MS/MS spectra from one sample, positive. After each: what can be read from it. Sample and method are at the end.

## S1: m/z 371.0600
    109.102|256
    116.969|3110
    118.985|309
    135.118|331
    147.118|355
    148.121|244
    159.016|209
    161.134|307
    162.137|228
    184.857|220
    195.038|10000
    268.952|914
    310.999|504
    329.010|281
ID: Reads as metal adduct ion. (p = 0.78). RT 76.0 min.

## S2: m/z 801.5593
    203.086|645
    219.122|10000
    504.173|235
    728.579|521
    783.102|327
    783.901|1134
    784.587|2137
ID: Tentative composition C48H73N4O6+. A better scan would help confirm this. RT 76.3 min.

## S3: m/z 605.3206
    159.032|532
    215.124|1071
    223.046|848
    241.112|1220
    243.159|562
    271.220|3906
    279.132|4199
    297.133|1637
    335.195|10000
    353.202|530
    399.182|388
    437.206|572 <C23H35O4P2+>
    493.240|2404
    549.308|7393
ID: [M+H]+ of C33H50O6P2, probably Bis (2,4-di-tert-butylphenyl) pentaerythritol diphosphite, CC(C)(C)c1ccc(OP2OCC3(CO2)COP(Oc2ccc(C(C)(C)C)cc2C(C)(C)C)OC3)c(C(C)(C)C)c1. Class: Benzene and substituted derivatives. A better scan would help confirm this. (p = 0.73). RT 76.1 min.
Candidates for C33H50O6P2 [M+H]+, with the chance of each: Bis (2,4-di-tert-butylphenyl) pentaerythritol diphosphite, CC(C)(C)c1ccc(OP2OCC3(CO2)COP(Oc2ccc(C(C)(C)C)cc2C(C)(C)C)OC3)c(C(C)(C)C)c1, p=0.73; none of these, p=0.27

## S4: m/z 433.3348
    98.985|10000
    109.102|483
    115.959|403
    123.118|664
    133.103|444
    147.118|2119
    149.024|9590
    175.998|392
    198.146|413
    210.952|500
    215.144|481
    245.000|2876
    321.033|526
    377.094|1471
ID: Fragments with one fitting formula: 147.118 C11H15+, 123.118 C9H15+. RT 76.1 min.

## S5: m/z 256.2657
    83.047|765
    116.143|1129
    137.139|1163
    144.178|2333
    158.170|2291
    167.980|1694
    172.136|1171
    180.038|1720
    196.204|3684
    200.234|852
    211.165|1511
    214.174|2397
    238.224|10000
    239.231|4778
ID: Tentative composition C16H34NO+. Some main peaks are unassigned, so the spectrum may be mixed. RT 76.5 min.

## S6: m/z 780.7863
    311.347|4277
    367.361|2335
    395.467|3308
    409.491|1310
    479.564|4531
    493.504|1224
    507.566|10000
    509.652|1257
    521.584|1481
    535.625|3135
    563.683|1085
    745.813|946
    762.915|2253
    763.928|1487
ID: Tentative composition C50H102NO4+. A better scan would help confirm this. Some main peaks are unassigned, so the spectrum may be mixed. RT 76.0 min.

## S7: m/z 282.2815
    95.086|911 <C7H11+>
    97.102|1571 <C7H13+>
    100.077|695 <C5H10NO+>
    109.102|719 <C8H13+>
    111.118|984 <C8H15+>
    114.092|1119 <C6H12NO+>
    121.102|619 <C9H13+>
    128.108|914 <C7H14NO+>
    135.118|1029 <C10H15+>
    142.124|668 <C8H16NO+>
    149.134|901 <C11H17+>
    247.244|3125 <C18H31+>
    265.255|2852 <C18H33O+>
    282.282|10000 <precursor>
ID: Tentatively the lipid FA 18:1 amide (C18H35NO, [M+H]+). (p = 0.53). RT 76.0 min.

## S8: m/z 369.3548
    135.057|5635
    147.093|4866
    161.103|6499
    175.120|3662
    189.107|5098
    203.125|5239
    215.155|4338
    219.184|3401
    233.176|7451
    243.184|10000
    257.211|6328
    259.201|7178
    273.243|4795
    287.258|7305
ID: The ion is C27H45+. A better scan would help confirm this. Some main peaks are unassigned, so the spectrum may be mixed. RT 76.7 min.

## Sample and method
Organism: Mus musculus
Instrument: LTQ Orbitrap Velos
Preparation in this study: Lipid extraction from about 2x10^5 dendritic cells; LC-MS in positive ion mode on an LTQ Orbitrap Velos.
Material: dendritic cells
Method: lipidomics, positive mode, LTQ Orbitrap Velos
Time: 24 h
Treatment: West Nile virus wild type (WNV-NY)
Title: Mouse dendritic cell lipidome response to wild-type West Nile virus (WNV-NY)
Keywords: omics, proteomics, West Nile virus
